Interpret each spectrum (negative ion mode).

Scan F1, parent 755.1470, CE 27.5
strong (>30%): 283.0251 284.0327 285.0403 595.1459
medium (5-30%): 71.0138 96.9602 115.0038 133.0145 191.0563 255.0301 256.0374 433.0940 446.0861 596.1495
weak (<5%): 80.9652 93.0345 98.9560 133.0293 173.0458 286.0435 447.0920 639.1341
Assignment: Likely formula C35H32O19 ([M-H]-, ion C35H31O19-). Estimated probability 0.82.
Fragment ions: 71.0138 C3H3O2- | 115.0038 C4H3O4- | 133.0145 C4H5O5- | 191.0563 C7H11O6- | 256.0374 C14H8O5-• | 284.0327 C15H8O6-• | 285.0403 C15H9O6- | 433.0940 C24H17O8- | 595.1459 C30H27O13- loss of C5H4O6

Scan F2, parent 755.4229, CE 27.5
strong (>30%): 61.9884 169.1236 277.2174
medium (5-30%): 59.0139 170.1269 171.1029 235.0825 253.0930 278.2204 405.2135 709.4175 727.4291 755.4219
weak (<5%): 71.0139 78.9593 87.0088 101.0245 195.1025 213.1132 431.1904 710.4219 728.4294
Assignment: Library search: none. No confident formula. Losses from the precursor: CO to 727.4291, CH2O2 to 709.4175. Low-mass fragments fit 171.1029 C9H15O3-, 169.1236 C10H17O2-, 59.0139 C2H3O2-.

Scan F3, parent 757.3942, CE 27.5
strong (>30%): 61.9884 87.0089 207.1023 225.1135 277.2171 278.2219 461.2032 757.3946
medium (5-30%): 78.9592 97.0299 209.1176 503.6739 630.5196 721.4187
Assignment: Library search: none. No confident formula. Losses from the precursor: HCl to 721.4187. Low-mass fragments fit 97.0299 C5H5O2-, 87.0089 C3H3O3-.

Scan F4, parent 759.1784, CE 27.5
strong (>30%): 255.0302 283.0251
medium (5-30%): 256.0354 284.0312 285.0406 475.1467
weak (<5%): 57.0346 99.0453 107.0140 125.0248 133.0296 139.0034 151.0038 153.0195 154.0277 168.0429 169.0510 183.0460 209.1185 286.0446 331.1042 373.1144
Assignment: Likely formula C35H36O19 ([M-H]-, ion C35H35O19-). Class: Flavonoids. Estimated probability 0.83.
Fragment ions: 209.1185 C12H17O3- | 285.0406 C15H9O6- | 475.1467 C20H27O13-

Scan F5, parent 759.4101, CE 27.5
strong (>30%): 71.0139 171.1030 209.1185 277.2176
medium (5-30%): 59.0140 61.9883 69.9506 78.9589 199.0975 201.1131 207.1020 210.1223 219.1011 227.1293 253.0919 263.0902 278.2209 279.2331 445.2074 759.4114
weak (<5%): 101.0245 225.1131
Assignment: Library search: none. No confident formula. Low-mass fragments fit 171.1030 C9H15O3-, 71.0139 C3H3O2-, 59.0140 C2H3O2-.

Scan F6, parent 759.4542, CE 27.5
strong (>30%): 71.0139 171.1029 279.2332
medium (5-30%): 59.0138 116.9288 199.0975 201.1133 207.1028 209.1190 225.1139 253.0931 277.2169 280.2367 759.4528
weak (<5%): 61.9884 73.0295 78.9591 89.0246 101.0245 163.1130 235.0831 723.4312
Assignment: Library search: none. No confident formula. Low-mass fragments fit 171.1029 C9H15O3-, 71.0139 C3H3O2-, 59.0138 C2H3O2-.

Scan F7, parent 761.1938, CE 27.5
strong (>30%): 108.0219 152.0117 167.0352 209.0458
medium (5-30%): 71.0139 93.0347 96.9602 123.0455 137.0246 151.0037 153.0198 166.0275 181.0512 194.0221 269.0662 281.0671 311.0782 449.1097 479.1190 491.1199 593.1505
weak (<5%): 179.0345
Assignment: Ion formula probably C35H37O19-. Estimated probability 0.83.
Fragment ions: 71.0139 C3H3O2- | 93.0347 C6H5O- | 108.0219 C6H4O2-• | 123.0455 C7H7O2- | 137.0246 C7H5O3- | 152.0117 C7H4O4-• | 153.0198 C7H5O4- | 166.0275 C8H6O4-• | 167.0352 C8H7O4- | 179.0345 C9H7O4- | 181.0512 C9H9O4- | 209.0458 C10H9O5- | 281.0671 C13H13O7- | 311.0782 C14H15O8- | 449.1097 C21H21O11- | 491.1199 C23H23O12-

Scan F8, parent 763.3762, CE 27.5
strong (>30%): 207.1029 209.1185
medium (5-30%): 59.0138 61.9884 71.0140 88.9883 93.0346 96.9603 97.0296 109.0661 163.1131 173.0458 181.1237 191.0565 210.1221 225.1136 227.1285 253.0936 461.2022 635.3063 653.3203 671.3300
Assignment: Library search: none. No confident formula. Low-mass fragments fit 173.0458 C7H9O5-, 163.1131 C11H15O-, 109.0661 C7H9O-, 97.0296 C5H5O2-, 93.0346 C6H5O-, 71.0140 C3H3O2-, 59.0138 C2H3O2-.

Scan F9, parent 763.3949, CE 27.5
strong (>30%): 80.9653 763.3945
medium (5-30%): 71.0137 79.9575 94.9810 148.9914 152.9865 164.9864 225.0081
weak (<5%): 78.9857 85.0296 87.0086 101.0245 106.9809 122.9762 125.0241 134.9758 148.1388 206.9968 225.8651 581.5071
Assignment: A weak lead: SQDG 28:3;O2, C37H64O14S, [M-H]-. Estimated probability 0.66.
Fragment ions: 71.0137 C3H3O2- | 78.9857 CH3O2S- | 80.9653 HO3S- | 87.0086 C3H3O3- | 94.9810 CH3O3S- | 122.9762 C2H3O4S- | 134.9758 C3H3O4S- | 148.9914 C4H5O4S- | 152.9865 C3H5O5S- | 164.9864 C4H5O5S- | 206.9968 C6H7O6S- | 225.0081 C6H9O7S- | 763.3945 precursor

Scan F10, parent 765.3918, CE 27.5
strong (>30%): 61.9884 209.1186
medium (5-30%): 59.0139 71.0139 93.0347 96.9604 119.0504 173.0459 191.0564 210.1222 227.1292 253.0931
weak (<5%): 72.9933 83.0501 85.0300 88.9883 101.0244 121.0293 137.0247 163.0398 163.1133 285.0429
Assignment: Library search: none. No confident formula. Low-mass fragments fit 173.0459 C7H9O5-, 93.0347 C6H5O-, 71.0139 C3H3O2-, 59.0139 C2H3O2-.

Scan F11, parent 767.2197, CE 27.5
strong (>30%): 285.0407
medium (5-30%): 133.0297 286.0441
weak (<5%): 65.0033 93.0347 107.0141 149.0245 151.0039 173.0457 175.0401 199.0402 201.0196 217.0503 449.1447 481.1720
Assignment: Ion formula probably C38H39O17-. Estimated probability 0.51.
Fragment ions: 133.0297 C8H5O2- | 285.0407 C15H9O6-

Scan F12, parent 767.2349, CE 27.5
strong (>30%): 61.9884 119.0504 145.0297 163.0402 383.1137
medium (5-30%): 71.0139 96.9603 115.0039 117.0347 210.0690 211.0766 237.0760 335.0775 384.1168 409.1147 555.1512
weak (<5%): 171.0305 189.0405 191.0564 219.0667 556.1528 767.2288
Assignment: The ion is C42H39O14-. Estimated probability 0.95.
Fragment ions: 71.0139 C3H3O2- | 115.0039 C4H3O4- | 117.0347 C8H5O- | 119.0504 C8H7O- | 145.0297 C9H5O2- | 163.0402 C9H7O3- | 171.0305 C7H7O5- | 191.0564 C7H11O6- | 211.0766 C14H11O2- | 219.0667 C12H11O4- | 335.0775 C16H15O8- | 383.1137 C21H19O7- | 409.1147 C19H21O10- | 555.1512 C28H27O12- | 767.2288 precursor

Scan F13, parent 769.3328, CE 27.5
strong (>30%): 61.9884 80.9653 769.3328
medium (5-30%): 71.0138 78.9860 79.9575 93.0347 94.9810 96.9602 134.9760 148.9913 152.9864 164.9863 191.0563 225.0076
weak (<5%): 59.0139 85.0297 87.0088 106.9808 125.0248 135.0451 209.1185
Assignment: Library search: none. No confident formula. Low-mass fragments fit 93.0347 C6H5O-, 85.0297 C4H5O2-, 71.0138 C3H3O2-.

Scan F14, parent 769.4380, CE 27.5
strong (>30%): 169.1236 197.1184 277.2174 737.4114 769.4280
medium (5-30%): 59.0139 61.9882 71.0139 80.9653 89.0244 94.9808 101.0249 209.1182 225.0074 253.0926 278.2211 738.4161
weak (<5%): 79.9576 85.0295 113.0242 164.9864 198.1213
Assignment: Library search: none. No confident formula. Losses from the precursor: CH4O to 737.4114. Low-mass fragments fit 169.1236 C10H17O2-, 101.0249 C4H5O3-, 89.0244 C3H5O3-, 71.0139 C3H3O2-, 59.0139 C2H3O2-.

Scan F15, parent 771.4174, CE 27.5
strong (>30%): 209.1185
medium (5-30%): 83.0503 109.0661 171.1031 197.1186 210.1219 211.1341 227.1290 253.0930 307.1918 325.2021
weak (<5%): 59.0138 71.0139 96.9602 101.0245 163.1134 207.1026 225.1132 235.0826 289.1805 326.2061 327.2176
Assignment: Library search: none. No confident formula. Low-mass fragments fit 171.1031 C9H15O3-, 109.0661 C7H9O-, 83.0503 C5H7O-.

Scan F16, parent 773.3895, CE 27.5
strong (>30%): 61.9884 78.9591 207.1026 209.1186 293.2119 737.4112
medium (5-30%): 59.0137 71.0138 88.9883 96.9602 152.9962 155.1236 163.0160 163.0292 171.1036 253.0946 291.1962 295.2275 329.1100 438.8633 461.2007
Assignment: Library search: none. No confident formula. Low-mass fragments fit 71.0138 C3H3O2-, 59.0137 C2H3O2-.

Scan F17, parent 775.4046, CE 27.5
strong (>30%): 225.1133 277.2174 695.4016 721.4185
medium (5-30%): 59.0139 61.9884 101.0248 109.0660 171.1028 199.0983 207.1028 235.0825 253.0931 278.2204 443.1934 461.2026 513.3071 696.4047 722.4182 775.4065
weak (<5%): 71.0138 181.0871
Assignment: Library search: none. No confident formula. Low-mass fragments fit 171.1028 C9H15O3-, 109.0660 C7H9O-, 101.0248 C4H5O3-, 59.0139 C2H3O2-.

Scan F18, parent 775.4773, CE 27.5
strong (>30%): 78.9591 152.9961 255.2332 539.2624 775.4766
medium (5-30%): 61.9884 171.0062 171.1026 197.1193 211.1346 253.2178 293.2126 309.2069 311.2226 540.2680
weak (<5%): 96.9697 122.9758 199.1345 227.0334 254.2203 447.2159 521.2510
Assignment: Ion formula probably C40H72O12P-.
Fragment ions: 78.9591 O3P- | 96.9697 H2O4P- | 152.9961 C3H6O5P- | 171.0062 C3H8O6P- | 171.1026 C9H15O3- | 197.1193 C11H17O3- | 211.1346 C12H19O3- | 253.2178 C16H29O2- | 255.2332 C16H31O2- | 293.2126 C18H29O3- | 309.2069 C18H29O4- | 311.2226 C18H31O4- | 539.2624 C24H44O11P- | 775.4766 precursor

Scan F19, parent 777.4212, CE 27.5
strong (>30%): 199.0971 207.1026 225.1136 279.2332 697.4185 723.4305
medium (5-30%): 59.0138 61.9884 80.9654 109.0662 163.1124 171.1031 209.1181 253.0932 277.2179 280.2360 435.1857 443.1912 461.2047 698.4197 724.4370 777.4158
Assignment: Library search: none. No confident formula. Low-mass fragments fit 171.1031 C9H15O3-, 109.0662 C7H9O-, 59.0138 C2H3O2-.

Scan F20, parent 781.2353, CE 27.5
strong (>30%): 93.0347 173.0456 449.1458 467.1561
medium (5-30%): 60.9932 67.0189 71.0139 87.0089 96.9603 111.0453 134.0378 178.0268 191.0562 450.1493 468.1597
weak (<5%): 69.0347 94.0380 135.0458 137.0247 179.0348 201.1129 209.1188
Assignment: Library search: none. No confident formula. Low-mass fragments fit 111.0453 C6H7O2-, 93.0347 C6H5O-, 87.0089 C3H3O3-, 71.0139 C3H3O2-, 67.0189 C4H3O-. Often a marker: 93.0347 (phenolate); isomers are possible.

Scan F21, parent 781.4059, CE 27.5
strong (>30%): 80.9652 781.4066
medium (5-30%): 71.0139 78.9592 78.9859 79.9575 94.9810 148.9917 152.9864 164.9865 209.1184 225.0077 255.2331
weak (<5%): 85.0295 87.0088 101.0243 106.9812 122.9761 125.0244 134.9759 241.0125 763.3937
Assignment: Likely formula C37H66O15S ([M-H]-, ion C37H65O15S-). Estimated probability 0.76.
Fragment ions: 71.0139 C3H3O2- | 78.9859 CH3O2S- | 80.9652 HO3S- | 94.9810 CH3O3S- | 122.9761 C2H3O4S- | 125.0244 C6H5O3- | 134.9759 C3H3O4S- | 148.9917 C4H5O4S- | 152.9864 C3H5O5S- | 164.9865 C4H5O5S- | 209.1184 C12H17O3- | 225.0077 C6H9O7S- | 255.2331 C16H31O2- | 781.4066 precursor

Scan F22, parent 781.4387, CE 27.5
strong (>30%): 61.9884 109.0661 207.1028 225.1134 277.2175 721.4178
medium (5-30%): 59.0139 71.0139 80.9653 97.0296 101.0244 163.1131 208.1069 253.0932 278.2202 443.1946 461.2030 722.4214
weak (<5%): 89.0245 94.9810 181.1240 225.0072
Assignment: Ion formula probably C41H65O14-. Estimated probability 0.58.
Fragment ions: 59.0139 C2H3O2- | 71.0139 C3H3O2- | 89.0245 C3H5O3- | 97.0296 C5H5O2- | 101.0244 C4H5O3- | 109.0661 C7H9O- | 163.1131 C11H15O- | 207.1028 C12H15O3- | 225.1134 C12H17O4- | 253.0932 C9H17O8- | 277.2175 C18H29O2- | 443.1946 C21H31O10- | 461.2030 C21H33O11- | 721.4178 C39H61O12- loss of C2H4O2

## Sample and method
Study organism: Juncus setchuensis
Mass spectrometer: Q Exactive
Title: Reference metabolome of Juncus setchuensis, several tissues, redundant spectra removed
